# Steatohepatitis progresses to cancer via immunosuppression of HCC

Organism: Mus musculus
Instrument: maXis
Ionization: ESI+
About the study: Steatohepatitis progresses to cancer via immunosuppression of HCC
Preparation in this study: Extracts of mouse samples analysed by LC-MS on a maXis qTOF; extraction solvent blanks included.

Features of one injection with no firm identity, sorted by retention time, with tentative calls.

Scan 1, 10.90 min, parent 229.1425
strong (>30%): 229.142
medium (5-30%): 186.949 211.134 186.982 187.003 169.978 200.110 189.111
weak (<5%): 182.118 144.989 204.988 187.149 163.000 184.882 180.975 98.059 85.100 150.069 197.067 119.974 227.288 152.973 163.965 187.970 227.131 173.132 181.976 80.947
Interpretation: Losses from the precursor: H2O to 211.134. By mass alone: 85.100 C6H13+.

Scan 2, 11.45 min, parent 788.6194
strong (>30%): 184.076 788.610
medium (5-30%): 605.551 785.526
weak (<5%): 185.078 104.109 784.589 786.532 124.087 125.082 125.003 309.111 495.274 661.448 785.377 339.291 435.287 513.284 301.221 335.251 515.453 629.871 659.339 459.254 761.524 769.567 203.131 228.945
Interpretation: Ion C44H87NO8P+, likely [M+H]+ of C44H86NO8P; structure open. Likely class: Glycerophospholipids. (p = 0.95).
Fragment ions: 184.076 C12H10NO+; 605.551 C39H73O4+; 788.610 precursor

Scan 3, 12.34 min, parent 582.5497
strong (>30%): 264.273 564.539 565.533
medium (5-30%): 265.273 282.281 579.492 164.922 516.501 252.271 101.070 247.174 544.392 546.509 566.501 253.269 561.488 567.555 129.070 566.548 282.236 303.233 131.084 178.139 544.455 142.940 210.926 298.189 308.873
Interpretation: Tentative composition C36H72NO4+. Much of the strong signal is not assigned to this ion.

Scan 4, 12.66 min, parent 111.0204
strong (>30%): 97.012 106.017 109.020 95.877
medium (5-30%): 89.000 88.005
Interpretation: Tentative composition C2H8O3P+. This scan alone may not settle the call. Much of the strong signal is not assigned to this ion.

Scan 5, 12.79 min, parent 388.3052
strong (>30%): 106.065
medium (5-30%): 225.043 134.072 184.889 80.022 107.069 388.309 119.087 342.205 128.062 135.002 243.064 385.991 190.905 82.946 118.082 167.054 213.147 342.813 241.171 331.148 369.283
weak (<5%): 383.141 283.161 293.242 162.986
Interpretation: Ranked ion formulas (unconfirmed): C21H42NO5+ (score 0.17, explains 39%).

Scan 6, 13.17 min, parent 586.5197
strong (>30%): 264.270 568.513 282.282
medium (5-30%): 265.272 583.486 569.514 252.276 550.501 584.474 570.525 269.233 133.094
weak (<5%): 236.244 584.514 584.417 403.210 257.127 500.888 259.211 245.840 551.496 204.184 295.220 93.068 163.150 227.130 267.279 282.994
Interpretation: Tentatively the lipid Cer 38:5;O2 (C38H67NO3, [M+H]+). (p = 0.58).
Fragment ions: 264.270 C18H34N+; 282.282 C18H36NO+; 550.501 C38H64NO+ (2 H2O lost); 568.513 C38H66NO2+ (H2O lost)

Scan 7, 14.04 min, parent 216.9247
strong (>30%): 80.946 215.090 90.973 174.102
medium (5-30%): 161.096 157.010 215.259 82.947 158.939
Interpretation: Reads as salt cluster ion (C2O2ClF3Na3+). This scan alone may not settle the call. (p = 0.94)

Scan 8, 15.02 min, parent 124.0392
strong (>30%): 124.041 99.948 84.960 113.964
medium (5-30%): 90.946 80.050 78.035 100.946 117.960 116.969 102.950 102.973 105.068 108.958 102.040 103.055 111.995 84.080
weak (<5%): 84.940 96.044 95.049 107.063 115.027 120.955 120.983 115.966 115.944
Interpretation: Reads as inorganic or metal-containing ion. This scan alone may not settle the call. (p = 0.78)
